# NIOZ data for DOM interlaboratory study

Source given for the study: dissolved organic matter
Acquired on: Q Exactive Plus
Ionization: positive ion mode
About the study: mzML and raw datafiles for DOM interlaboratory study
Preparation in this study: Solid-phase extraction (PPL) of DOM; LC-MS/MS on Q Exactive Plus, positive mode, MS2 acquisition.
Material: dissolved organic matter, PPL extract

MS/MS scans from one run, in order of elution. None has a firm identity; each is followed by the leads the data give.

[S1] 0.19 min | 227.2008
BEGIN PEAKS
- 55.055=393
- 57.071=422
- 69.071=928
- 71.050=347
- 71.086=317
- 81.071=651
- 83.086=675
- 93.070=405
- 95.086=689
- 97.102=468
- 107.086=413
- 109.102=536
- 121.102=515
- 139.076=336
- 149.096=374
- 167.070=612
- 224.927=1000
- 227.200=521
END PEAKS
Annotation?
Main product ions: 95.086 C7H11+, 83.086 C6H11+, 81.071 C6H9+, 69.071 C5H9+. Ion C14H27O2+, likely [M+H]+ of C14H26O2; structure open. Confidence 0.97.

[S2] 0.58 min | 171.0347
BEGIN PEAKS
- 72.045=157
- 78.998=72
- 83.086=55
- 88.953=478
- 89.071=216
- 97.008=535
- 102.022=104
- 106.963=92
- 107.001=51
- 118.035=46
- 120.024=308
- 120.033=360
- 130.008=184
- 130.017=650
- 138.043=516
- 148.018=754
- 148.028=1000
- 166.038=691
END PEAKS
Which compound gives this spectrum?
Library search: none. Formula: undetermined.

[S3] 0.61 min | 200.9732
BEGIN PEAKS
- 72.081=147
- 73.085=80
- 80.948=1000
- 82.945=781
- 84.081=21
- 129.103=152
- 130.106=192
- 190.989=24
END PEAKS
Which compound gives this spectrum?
Reads as inorganic or metal-containing ion. Confidence 0.80.

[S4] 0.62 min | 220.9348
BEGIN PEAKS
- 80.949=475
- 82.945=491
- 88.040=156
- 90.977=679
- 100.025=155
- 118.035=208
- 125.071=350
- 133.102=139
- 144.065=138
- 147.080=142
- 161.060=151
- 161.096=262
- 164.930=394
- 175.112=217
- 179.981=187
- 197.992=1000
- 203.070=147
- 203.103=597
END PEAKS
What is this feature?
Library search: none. Formula: undetermined.

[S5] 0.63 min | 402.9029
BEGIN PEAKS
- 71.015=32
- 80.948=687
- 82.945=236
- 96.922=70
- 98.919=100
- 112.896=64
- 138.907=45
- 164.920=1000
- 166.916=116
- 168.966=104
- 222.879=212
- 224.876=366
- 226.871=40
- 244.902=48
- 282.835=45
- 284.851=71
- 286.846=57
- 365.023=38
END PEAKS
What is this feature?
Reads as inorganic or metal-containing ion. Confidence 0.80.

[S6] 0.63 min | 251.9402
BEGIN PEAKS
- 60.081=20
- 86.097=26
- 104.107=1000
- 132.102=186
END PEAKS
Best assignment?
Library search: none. Formula: undetermined.

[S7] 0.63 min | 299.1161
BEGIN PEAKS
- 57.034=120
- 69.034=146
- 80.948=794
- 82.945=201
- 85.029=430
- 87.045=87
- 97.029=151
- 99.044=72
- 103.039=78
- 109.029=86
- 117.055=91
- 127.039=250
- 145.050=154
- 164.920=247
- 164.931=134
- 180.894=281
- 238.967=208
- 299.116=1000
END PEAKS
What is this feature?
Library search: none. Formula: undetermined. By mass alone: 127.039 C6H7O3+, 117.055 C5H9O3+, 109.029 C6H5O2+, 103.039 C4H7O3+, 97.029 C5H5O2+, 87.045 C4H7O2+, 85.029 C4H5O2+, 69.034 C4H5O+.

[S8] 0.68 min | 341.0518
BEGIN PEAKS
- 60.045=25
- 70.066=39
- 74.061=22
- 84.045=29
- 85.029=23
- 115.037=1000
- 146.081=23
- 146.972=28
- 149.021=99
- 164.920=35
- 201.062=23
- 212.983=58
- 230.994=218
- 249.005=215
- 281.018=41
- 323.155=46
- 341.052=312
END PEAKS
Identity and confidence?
Fragment formulas: 249.005 C6H10NaO7S+, 115.037 C3H8NaO3+. [M+Na]+ of C9H18O10S; a weak lead is O=S(=O)(O)CC1OC(OCC(O)CO)C(O)C(O)C1O or something close to it. Likely class: Glycerolipids. Confidence 0.69.
Chance of each structure for C9H18O10S [M+Na]+: O=S(=O)(O)CC1OC(OCC(O)CO)C(O)C(O)C1O: 69%; O=S(=O)(O)CC1OC(OC(CO)CO)C(O)C(O)C1O: 13%; other: 18%

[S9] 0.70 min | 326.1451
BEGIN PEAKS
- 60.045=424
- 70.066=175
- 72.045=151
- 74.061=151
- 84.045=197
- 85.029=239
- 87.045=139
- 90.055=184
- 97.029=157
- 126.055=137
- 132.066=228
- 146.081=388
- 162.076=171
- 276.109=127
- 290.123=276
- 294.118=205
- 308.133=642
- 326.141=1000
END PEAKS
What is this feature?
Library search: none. Formula: undetermined. Neutral losses: C6H12O6 to 146.081. By mass alone: 146.081 C6H12NO3+, 132.066 C5H10NO3+, 97.029 C5H5O2+, 90.055 C3H8NO2+, 85.029 C4H5O2+, 84.045 C4H6NO+, 74.061 C3H8NO+, 72.045 C3H6NO+. Possible markers: 84.045 (glutamate or glutamine fragment).

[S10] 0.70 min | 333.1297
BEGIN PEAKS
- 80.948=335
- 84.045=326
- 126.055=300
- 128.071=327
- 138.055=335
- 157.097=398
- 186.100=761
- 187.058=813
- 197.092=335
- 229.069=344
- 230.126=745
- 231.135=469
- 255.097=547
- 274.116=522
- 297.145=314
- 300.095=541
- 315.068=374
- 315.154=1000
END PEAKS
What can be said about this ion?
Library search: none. Formula: undetermined. Neutral losses: C6H8O6 to 157.097. By mass alone: 128.071 C6H10NO2+, 126.055 C6H8NO2+, 84.045 C4H6NO+. Possible markers: 84.045 (glutamate or glutamine fragment).

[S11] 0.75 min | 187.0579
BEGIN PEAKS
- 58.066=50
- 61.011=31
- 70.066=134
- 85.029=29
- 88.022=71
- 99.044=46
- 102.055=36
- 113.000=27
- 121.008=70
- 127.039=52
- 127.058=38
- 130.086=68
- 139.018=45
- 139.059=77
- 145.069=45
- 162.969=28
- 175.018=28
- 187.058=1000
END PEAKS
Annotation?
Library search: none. Formula: undetermined.

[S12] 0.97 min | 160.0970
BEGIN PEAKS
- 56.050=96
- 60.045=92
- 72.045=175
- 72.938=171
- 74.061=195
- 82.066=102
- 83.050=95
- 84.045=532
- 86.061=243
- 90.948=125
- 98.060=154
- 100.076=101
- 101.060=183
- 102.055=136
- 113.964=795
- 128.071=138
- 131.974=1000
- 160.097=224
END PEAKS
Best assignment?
Peaks explained: 86.061 C4H8NO+, 84.045 C4H6NO+. The ion is C7H14NO3+.

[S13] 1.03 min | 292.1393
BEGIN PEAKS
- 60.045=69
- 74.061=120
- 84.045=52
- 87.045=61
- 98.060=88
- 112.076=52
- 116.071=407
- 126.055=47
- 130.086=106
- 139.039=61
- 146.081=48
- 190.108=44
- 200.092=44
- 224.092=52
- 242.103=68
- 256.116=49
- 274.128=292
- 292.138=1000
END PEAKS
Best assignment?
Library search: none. Formula: undetermined. Neutral losses: C6H10O4 to 146.081, C6H10O5 to 130.086, C6H12O6 to 112.076. By mass alone: 146.081 C6H12NO3+, 130.086 C6H12NO2+, 116.071 C5H10NO2+, 112.076 C6H10NO+, 98.060 C5H8NO+, 87.045 C4H7O2+, 84.045 C4H6NO+, 74.061 C3H8NO+.

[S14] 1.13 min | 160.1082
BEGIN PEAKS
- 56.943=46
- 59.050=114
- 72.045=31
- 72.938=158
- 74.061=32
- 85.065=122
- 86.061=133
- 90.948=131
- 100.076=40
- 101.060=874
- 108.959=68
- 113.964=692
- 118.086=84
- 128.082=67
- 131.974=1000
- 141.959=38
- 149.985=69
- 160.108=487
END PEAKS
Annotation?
Peaks explained: 101.060 C5H9O2+, 86.061 C4H8NO+, 85.065 C5H9O+, 59.050 C3H7O+. Ion C6H14N3O2+, likely [M+H]+ of C6H13N3O2; structure open. Some main peaks are unassigned, so the spectrum may be mixed.

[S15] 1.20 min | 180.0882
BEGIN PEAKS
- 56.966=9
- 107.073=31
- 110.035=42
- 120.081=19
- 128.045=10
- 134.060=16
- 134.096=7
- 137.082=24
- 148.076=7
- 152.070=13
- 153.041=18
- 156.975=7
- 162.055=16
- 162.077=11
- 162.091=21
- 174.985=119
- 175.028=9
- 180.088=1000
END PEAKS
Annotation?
The ion is C7H10N5O+. A better scan would help confirm this.

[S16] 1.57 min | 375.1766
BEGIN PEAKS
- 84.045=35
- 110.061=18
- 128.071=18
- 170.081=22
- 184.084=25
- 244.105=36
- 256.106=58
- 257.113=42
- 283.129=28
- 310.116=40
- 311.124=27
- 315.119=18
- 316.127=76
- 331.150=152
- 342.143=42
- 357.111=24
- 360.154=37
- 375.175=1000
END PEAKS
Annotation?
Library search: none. Tentative formulas, best first: C16H27N2O8+, score 0.20. By mass alone: 170.081 C8H12NO3+, 128.071 C6H10NO2+, 110.061 C6H8NO+, 84.045 C4H6NO+. Possible markers: 84.045 (glutamate or glutamine fragment).

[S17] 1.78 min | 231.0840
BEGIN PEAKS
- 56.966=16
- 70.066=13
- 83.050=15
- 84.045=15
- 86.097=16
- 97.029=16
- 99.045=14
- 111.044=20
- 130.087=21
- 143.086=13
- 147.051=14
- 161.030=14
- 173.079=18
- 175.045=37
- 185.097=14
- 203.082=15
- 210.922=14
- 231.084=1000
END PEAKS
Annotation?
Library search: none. Formula: undetermined. By mass alone: 143.086 C11H11+, 84.045 C4H6NO+. Possible markers: 84.045 (glutamate or glutamine fragment).

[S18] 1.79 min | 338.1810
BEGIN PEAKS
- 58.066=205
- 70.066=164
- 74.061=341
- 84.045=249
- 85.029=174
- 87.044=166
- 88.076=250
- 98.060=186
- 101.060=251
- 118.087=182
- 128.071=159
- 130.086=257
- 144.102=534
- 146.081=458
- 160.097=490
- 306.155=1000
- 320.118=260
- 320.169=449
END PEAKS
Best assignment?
Fragment formulas: 160.097 C7H14NO3+, 144.102 C7H14NO2+. Ion C14H28NO8+, likely [M+H]+ of C14H27NO8; structure open. Likely class: Organooxygen compounds. Confidence 0.92.

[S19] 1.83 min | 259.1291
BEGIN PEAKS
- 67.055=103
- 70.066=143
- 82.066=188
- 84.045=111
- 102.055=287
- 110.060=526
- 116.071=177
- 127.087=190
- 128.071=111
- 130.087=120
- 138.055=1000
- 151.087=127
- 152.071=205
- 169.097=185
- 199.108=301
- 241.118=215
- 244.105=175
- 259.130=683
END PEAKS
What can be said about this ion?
Peaks explained: 241.118 C11H17N2O4+, 199.108 C9H15N2O3+, 152.071 C8H10NO2+, 138.055 C7H8NO2+, 110.060 C6H8NO+, 102.055 C4H8NO2+. Ion C11H19N2O5+, likely [M+H]+ of C11H18N2O5; structure open. Confidence 0.74.

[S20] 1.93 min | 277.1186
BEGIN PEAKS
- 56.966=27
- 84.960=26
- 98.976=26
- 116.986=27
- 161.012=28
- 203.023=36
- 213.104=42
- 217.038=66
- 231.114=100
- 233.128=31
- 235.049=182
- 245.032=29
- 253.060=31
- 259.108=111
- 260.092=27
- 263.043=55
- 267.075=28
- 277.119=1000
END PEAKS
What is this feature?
Peaks explained: 259.108 C14H15N2O3+, 233.128 C13H17N2O2+, 231.114 C13H15N2O2+. Ion formula probably C14H17N2O4+.

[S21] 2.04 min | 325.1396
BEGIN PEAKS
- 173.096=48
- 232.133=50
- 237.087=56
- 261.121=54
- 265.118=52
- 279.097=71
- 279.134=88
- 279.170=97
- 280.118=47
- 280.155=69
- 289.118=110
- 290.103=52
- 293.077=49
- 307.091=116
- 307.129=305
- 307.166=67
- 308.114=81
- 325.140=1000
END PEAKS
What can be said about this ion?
Peaks explained: 308.114 C15H18NO6+, 279.134 C14H19N2O4+, 237.087 C11H13N2O4+. Ion C15H21N2O6+, likely [M+H]+ of C15H20N2O6; structure open. Confidence 0.82.

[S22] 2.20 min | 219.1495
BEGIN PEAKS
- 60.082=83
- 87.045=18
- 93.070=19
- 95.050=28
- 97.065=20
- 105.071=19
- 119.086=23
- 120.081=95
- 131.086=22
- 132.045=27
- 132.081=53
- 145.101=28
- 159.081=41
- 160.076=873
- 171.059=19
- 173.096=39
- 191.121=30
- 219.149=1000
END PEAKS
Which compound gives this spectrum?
Assigned ions: 173.096 C12H13O+, 160.076 C10H10NO+, 159.081 C11H11O+, 132.081 C9H10N+, 120.081 C8H10N+, 60.082 C3H10N+. Ion C13H19N2O+, likely [M+H]+ of C13H18N2O; structure open. Likely class: Indoles and derivatives. Confidence 0.72.

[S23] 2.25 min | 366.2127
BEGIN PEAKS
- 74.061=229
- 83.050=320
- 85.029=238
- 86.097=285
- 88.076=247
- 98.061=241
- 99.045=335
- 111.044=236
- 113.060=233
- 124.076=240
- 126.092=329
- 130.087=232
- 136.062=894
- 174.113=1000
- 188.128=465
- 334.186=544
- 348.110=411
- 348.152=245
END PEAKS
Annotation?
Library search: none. Formula: undetermined. By mass alone: 174.113 C8H16NO3+, 136.062 C5H6N5+, 126.092 C7H12NO+, 99.045 C5H7O2+, 98.061 C5H8NO+, 88.076 C4H10NO+, 86.097 C5H12N+, 83.050 C5H7O+. Possible markers: 136.062 (protonated adenine), 86.097 (leucine or isoleucine immonium).

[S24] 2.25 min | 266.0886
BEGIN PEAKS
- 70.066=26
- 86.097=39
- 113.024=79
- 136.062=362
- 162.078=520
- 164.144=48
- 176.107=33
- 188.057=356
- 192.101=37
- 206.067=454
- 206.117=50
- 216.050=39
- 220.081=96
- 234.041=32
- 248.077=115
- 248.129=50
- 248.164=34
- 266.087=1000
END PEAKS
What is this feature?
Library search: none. Formula: undetermined. Neutral losses: C2H4O2 to 206.067. By mass alone: 162.078 C7H8N5+, 136.062 C5H6N5+, 113.024 C5H5O3+. Possible markers: 136.062 (protonated adenine).

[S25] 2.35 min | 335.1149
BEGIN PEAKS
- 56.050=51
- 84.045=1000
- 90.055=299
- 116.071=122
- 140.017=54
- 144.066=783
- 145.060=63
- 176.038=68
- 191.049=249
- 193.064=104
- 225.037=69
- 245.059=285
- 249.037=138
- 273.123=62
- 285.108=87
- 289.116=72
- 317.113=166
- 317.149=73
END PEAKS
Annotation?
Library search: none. Formula: undetermined. By mass alone: 144.066 C6H10NO3+, 116.071 C5H10NO2+, 90.055 C3H8NO2+, 84.045 C4H6NO+. Possible markers: 84.045 (glutamate or glutamine fragment).
